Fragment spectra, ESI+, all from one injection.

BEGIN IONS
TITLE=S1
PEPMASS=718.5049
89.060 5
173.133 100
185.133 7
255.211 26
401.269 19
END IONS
Tentatively CC(C)c1ccc2c(c1)CCC1C(C)(C(=O)OCC(CO)(CO)COC(=O)C3(C)CCCC4(C)c5ccc(C(C)C)cc5CCC34)CCCC21C or a related isomer (C45H64O6, [M+NH4]+). Likely class: Prenol lipids. Observed at 15.7 min.
Fragment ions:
  173.133: C13H17+
  185.133: C14H17+
  255.211: C19H27+
  401.269: C25H37O4+
Chance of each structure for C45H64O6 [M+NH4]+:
  CC(C)c1ccc2c(c1)CCC1C(C)(C(=O)OCC(CO)(CO)COC(=O)C3(C)CCCC4(C)c5ccc(C(C)C)cc5CCC34)CCCC21C 0.47
  CC(C)c1ccc2c(c1)CCC1CC(C)(C(=O)OCC(CO)(CO)COC(=O)C3(C)CCC4(C)c5ccc(C(C)C)cc5CCC4C3)CCC21C 0.10
  CC(C)c1ccc2c(c1)CCC1C(C)C(C(=O)OCC(CO)(CO)COC(=O)C3(C)CCCC4(C)c5ccc(C(C)C)cc5CCC34)CCC21C 0.06
  none of these 0.37

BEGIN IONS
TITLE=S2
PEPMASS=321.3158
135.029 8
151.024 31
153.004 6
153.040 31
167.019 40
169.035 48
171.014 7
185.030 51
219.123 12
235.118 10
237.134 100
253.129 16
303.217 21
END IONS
The ion is C22H41O+. Much of the strong signal is not assigned to this ion. Observed at 15.7 min.

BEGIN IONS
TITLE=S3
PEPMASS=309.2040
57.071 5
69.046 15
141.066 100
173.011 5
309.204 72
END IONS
The ion is C16H30NaO4+. Another ion of the same compound would help confirm this. Observed at 15.7 min.

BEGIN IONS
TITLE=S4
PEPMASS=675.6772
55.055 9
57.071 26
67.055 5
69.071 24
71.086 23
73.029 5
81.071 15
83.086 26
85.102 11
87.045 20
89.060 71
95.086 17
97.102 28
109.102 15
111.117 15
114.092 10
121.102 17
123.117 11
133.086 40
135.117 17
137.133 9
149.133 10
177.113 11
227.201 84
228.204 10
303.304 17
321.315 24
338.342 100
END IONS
The ion at 338.342 would be the monomer if this is a proton-bound dimer. Low-mass fragments fit 149.133 C11H17+, 137.133 C10H17+, 135.117 C10H15+, 133.086 C6H13O3+, 123.117 C9H15+, 121.102 C9H13+, 114.092 C6H12NO+, 111.117 C8H15+, 109.102 C8H13+, 97.102 C7H13+, 95.086 C7H11+, 89.060 C4H9O2+, 87.045 C4H7O2+, 85.102 C6H13+, 83.086 C6H11+, 81.071 C6H9+, 73.029 C3H5O2+, 71.086 C5H11+, 69.071 C5H9+, 55.055 C4H7+. Possible markers: 133.086 (polyethylene glycol unit), 89.060 (polyethylene glycol unit). No confident formula. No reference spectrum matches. Observed at 15.7 min.

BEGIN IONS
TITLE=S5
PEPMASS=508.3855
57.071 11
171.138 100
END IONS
Tentatively CCCCC(CC)C(=O)OCCOCCOCCOCCOCCOC(=O)C(CC)CCCC or a related isomer (C26H50O8, [M+NH4]+). Observed at 15.7 min.
Fragment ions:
  57.071: C4H9+
  171.138: C10H19O2+
Chance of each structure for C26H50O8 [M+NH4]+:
  CCCCC(CC)C(=O)OCCOCCOCCOCCOCCOC(=O)C(CC)CCCC 0.28
  CCCCCCCC(=O)OCCOCCOCCOCCOCCOC(=O)C(CC)CCCC 0.03
  none of these 0.69

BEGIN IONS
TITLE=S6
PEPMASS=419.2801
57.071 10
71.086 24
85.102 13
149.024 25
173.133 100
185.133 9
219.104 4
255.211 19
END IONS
[M+H]+ of C25H38O5; best candidate, uncertain: CC(C)c1ccc2c(c1)CCC1C(C)(C(=O)OCC(CO)(CO)CO)CCCC21C. Observed at 15.7 min.
Fragment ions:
  57.071: C4H9+
  71.086: C5H11+
  85.102: C6H13+
  149.024: C8H5O3+
  173.133: C13H17+
  185.133: C14H17+
  255.211: C19H27+
Chance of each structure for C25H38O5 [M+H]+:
  CC(C)c1ccc2c(c1)CCC1C(C)(C(=O)OCC(CO)(CO)CO)CCCC21C 0.51
  none of these 0.49

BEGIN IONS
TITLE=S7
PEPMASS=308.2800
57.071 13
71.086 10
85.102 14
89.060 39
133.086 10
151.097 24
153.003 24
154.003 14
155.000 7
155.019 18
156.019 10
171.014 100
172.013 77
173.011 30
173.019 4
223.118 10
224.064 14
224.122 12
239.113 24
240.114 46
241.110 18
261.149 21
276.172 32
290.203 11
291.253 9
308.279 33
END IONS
Tentative composition C16H38NO4+. This spectrum alone may not be enough to confirm it. Much of the strong signal is not assigned to this ion. Observed at 15.8 min.

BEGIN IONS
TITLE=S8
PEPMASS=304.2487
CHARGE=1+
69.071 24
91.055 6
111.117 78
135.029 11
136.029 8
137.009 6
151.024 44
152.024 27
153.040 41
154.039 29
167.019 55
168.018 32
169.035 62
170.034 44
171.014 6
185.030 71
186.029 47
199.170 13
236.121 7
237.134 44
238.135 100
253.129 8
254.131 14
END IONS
Tentative composition C16H34NO4+. Another ion of the same compound would help confirm this. Much of the strong signal is not assigned to this ion. Observed at 15.8 min.

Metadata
MS platform: Q Exactive
Study design: Soil bacterial isolates from a citizen-science antibiotic discovery project were grown and extracted for LC-MS/MS. The dataset was used to mine non-ribosomal peptides by matching spectra to genomes. Runs are one per strain plus blanks or controls, with no treatment groups.
This injection: run type: blank
Dataset: Tiny Earth JGI strains Batch 1
Accession: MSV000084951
